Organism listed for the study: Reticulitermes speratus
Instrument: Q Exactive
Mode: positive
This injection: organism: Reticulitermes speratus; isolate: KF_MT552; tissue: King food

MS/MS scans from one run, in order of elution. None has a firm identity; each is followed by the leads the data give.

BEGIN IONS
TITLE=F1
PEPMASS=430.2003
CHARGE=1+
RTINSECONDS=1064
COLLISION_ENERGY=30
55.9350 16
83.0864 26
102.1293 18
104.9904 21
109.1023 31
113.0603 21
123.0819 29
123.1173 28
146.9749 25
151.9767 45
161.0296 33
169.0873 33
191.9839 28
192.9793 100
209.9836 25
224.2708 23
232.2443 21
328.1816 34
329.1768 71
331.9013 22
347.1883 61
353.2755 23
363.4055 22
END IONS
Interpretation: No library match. Formula: undetermined.

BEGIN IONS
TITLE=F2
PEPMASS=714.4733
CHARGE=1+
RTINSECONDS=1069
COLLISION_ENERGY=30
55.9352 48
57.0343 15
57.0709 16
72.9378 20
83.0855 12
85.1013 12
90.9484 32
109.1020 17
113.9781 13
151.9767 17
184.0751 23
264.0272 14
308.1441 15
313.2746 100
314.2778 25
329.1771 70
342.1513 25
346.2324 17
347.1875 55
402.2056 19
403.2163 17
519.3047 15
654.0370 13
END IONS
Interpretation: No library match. Formula: undetermined.

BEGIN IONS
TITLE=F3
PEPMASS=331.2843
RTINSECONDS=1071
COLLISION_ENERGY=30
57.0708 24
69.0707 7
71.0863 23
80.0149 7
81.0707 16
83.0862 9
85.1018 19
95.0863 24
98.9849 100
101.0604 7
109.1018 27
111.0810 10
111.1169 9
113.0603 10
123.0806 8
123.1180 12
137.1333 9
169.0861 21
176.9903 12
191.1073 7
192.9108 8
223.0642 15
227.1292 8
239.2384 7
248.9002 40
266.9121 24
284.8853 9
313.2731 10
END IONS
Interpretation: Ion C19H39O4+, likely [M+H]+ of C19H38O4; structure open. Some main peaks are unassigned, so the spectrum may be mixed.

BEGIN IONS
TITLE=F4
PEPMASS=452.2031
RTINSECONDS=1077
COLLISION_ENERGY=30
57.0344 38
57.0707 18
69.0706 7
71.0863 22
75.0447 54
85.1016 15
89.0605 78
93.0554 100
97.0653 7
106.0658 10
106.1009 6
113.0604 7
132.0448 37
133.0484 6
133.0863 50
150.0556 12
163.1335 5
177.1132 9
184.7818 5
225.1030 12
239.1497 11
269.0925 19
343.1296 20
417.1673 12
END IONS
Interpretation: Ion C21H30N3O8+, likely [M+NH4]+ of C21H26N2O8; structure open. Likely class: Benzene and substituted derivatives. The spectrum may be mixed.
Ranked candidates for C21H26N2O8 [M+NH4]+: O=C(Nc1ccc(Cc2ccc(NC(=O)OCC(O)CO)cc2)cc1)OCC(O)CO (in silico): 0.21; O=C(Nc1ccc(Cc2ccc(NC(=O)OC(CO)CO)cc2)cc1)OC(CO)CO: 0.06; not listed: 0.73
Peak formulas, by exact mass: 57.0344 C3H5O+; 57.0707 C4H9+; 69.0706 C5H9+; 71.0863 C5H11+; 75.0447 C3H7O2+; 85.1016 C6H13+; 89.0605 C4H9O2+; 93.0554 C3H9O3+; 97.0653 C6H9O+; 106.0658 C7H8N+; 113.0604 C6H9O2+; 132.0448 C8H6NO+; 133.0863 C6H13O3+; 150.0556 C8H8NO2+; 163.1335 C8H19O3+; 177.1132 C8H17O4+; 225.1030 C14H13N2O+; 239.1497 C10H23O6+; 343.1296 C18H19N2O5+; 417.1673 C21H25N2O7+ loss of H2O + NH3

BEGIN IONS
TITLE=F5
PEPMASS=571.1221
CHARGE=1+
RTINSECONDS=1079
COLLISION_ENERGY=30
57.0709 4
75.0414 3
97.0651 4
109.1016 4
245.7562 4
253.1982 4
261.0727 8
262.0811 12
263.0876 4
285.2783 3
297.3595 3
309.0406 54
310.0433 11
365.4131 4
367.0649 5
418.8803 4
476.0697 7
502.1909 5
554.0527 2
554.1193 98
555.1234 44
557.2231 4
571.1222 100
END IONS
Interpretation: Tentative composition C36H27OS3+.
Ranked candidates for C36H26OS3 [M+H]+: O=S(c1ccc(-c2ccc(Sc3ccccc3)cc2)cc1)c1ccc(-c2ccc(Sc3ccccc3)cc2)cc1 (in silico): 0.15; not listed: 0.85
Peak formulas, by exact mass: 262.0811 C18H14S+•; 309.0406 C18H13OS2+; 367.0649 C21H19S3+; 554.1193 C36H26S3+•; 571.1222 C36H27OS3+ precursor

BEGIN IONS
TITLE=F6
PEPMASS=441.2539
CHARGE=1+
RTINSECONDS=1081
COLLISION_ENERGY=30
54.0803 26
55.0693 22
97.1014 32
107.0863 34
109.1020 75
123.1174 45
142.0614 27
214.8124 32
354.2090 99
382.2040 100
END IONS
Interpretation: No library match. Formula: undetermined.

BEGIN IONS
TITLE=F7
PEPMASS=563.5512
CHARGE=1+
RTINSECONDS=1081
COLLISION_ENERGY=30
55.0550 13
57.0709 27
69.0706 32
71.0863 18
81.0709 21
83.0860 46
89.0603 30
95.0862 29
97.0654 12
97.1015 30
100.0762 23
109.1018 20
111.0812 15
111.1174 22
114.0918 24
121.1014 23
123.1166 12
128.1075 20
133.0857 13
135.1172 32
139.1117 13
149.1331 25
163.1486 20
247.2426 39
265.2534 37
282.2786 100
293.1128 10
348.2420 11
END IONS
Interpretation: Ion formula C36H71N2O2+; adduct and structure open. Likely class: Fatty Acyls.
Peak formulas, by exact mass: 55.0550 C4H7+; 57.0709 C4H9+; 69.0706 C5H9+; 71.0863 C5H11+; 81.0709 C6H9+; 83.0860 C6H11+; 95.0862 C7H11+; 97.0654 C6H9O+; 97.1015 C7H13+; 100.0762 C5H10NO+; 109.1018 C8H13+; 111.0812 C7H11O+; 111.1174 C8H15+; 114.0918 C6H12NO+; 121.1014 C9H13+; 123.1166 C9H15+; 128.1075 C7H14NO+; 135.1172 C10H15+; 139.1117 C9H15O+; 149.1331 C11H17+; 163.1486 C12H19+; 247.2426 C18H31+; 265.2534 C18H33O+

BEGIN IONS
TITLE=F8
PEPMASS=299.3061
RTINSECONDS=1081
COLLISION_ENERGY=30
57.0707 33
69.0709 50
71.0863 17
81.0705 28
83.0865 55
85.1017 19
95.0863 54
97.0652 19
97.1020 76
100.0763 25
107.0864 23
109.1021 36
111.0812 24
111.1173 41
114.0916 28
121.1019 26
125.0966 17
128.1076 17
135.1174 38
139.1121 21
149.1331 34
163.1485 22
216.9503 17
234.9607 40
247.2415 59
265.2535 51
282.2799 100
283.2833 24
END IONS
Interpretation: Ion C18H39N2O+, likely [M+H]+ of C18H38N2O; structure open.
Peak formulas, by exact mass: 57.0707 C4H9+; 69.0709 C5H9+; 71.0863 C5H11+; 81.0705 C6H9+; 83.0865 C6H11+; 85.1017 C6H13+; 95.0863 C7H11+; 97.0652 C6H9O+; 97.1020 C7H13+; 100.0763 C5H10NO+; 107.0864 C8H11+; 109.1021 C8H13+; 111.0812 C7H11O+; 111.1173 C8H15+; 114.0916 C6H12NO+; 121.1019 C9H13+; 125.0966 C8H13O+; 128.1076 C7H14NO+; 135.1174 C10H15+; 139.1121 C9H15O+; 149.1331 C11H17+; 163.1485 C12H19+; 282.2799 C18H36NO+ loss of NH3

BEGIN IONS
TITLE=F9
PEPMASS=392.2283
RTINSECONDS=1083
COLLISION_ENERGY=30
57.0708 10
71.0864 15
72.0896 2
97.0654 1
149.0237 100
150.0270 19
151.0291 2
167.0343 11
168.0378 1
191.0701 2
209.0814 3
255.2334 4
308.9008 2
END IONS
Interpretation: Tentative composition C18H34NO8+. The call may need more than this one scan. The spectrum may be mixed.
Peak formulas, by exact mass: 57.0708 C4H9+; 71.0864 C5H11+; 149.0237 C8H5O3+; 167.0343 C8H7O4+

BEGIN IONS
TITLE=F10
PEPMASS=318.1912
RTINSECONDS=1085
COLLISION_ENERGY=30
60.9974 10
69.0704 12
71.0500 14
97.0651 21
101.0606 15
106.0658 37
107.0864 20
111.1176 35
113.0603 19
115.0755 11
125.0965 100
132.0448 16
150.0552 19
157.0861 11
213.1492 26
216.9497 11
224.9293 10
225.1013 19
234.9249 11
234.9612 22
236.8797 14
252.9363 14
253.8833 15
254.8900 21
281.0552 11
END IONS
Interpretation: Tentative composition C15H28NO6+. The spectrum may be mixed.
Peak formulas, by exact mass: 69.0704 C5H9+; 71.0500 C4H7O+; 97.0651 C6H9O+; 101.0606 C5H9O2+; 107.0864 C8H11+; 111.1176 C8H15+; 113.0603 C6H9O2+; 115.0755 C6H11O2+; 125.0965 C8H13O+; 150.0552 C8H8NO2+; 157.0861 C8H13O3+; 213.1492 C12H21O3+

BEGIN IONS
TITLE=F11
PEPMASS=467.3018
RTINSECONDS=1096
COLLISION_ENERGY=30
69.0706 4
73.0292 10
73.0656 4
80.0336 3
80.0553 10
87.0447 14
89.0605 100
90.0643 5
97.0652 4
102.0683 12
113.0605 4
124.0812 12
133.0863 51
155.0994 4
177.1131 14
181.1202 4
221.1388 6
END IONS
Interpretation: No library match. Formula: undetermined.

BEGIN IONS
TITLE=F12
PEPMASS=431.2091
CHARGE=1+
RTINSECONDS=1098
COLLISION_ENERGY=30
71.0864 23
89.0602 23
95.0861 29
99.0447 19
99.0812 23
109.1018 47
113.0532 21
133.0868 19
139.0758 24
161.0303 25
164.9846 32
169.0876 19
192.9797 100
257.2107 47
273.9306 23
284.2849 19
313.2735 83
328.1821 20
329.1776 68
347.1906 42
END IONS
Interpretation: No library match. Formula: undetermined.

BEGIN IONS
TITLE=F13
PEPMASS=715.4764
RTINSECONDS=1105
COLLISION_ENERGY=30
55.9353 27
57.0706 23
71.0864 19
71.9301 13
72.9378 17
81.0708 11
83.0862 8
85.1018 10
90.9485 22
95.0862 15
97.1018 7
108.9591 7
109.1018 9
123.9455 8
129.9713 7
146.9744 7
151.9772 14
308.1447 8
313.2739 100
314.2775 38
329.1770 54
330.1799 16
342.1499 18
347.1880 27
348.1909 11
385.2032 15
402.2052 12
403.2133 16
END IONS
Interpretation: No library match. Formula: undetermined.

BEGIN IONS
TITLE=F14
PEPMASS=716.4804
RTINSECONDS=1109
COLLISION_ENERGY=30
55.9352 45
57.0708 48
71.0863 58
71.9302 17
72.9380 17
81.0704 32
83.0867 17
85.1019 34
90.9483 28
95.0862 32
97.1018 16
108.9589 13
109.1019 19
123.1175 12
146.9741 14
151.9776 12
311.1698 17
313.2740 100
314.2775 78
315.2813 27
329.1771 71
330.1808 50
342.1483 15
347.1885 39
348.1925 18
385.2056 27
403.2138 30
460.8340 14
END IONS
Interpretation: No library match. Formula: undetermined.

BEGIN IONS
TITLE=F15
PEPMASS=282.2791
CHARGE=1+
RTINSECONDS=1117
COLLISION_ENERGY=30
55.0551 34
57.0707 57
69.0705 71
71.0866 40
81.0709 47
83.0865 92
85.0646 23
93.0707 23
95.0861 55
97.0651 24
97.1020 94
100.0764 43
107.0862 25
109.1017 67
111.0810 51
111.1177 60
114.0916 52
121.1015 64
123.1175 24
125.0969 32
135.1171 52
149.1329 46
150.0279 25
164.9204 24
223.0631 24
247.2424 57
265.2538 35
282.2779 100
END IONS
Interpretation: Ion C18H36NO+, likely [M+H]+ of C18H35NO; structure open.
Peak formulas, by exact mass: 55.0551 C4H7+; 57.0707 C4H9+; 69.0705 C5H9+; 71.0866 C5H11+; 81.0709 C6H9+; 83.0865 C6H11+; 85.0646 C5H9O+; 93.0707 C7H9+; 95.0861 C7H11+; 97.0651 C6H9O+; 97.1020 C7H13+; 100.0764 C5H10NO+; 107.0862 C8H11+; 109.1017 C8H13+; 111.0810 C7H11O+; 111.1177 C8H15+; 114.0916 C6H12NO+; 121.1015 C9H13+; 123.1175 C9H15+; 125.0969 C8H13O+; 135.1171 C10H15+; 149.1329 C11H17+; 247.2424 C18H31+ loss of H2O + NH3; 265.2538 C18H33O+ loss of NH3; 282.2779 C18H36NO+ precursor

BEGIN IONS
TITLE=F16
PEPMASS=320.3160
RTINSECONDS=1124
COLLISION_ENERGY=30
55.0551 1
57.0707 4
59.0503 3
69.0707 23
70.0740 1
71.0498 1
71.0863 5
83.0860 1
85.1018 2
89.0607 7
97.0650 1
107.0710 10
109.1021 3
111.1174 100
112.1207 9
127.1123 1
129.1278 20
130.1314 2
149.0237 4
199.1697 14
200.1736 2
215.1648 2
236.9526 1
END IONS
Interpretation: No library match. Formula: undetermined. The spectrum may be mixed.

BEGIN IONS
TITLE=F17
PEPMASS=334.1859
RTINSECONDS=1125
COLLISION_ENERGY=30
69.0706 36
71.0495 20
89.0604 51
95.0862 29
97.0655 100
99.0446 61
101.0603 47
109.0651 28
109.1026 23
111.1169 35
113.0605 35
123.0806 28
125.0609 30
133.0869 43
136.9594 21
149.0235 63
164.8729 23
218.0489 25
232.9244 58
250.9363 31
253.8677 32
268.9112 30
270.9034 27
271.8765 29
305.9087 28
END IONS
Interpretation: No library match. Formula: undetermined.

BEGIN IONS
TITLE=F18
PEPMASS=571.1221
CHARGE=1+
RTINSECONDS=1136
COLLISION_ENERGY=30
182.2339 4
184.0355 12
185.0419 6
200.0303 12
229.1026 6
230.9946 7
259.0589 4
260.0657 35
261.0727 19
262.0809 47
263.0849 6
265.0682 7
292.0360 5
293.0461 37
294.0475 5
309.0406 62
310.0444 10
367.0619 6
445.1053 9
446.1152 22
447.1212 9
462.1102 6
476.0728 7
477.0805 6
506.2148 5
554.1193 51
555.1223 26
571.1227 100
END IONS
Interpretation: Tentative composition C36H27OS3+.
Ranked candidates for C36H26OS3 [M+H]+: O=S(c1ccc(-c2ccc(Sc3ccccc3)cc2)cc1)c1ccc(-c2ccc(Sc3ccccc3)cc2)cc1 (in silico): 0.15; not listed: 0.85
Peak formulas, by exact mass: 184.0355 C12H8S+•; 185.0419 C12H9S+; 200.0303 C12H8OS+•; 229.1026 C18H13+; 230.9946 C12H7OS2+; 259.0589 C18H11S+; 260.0657 C18H12S+•; 262.0809 C18H14S+•; 265.0682 C17H13OS+; 293.0461 C18H13S2+; 309.0406 C18H13OS2+; 367.0619 C24H15S2+; 445.1053 C33H17S+; 476.0728 C30H20S3+•; 477.0805 C30H21S3+ loss of C6H6O; 554.1193 C36H26S3+•; 571.1227 C36H27OS3+ precursor

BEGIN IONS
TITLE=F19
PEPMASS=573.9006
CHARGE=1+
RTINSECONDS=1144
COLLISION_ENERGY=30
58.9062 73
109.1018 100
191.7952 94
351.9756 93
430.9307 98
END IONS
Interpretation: Reads as inorganic or metal-containing ion.
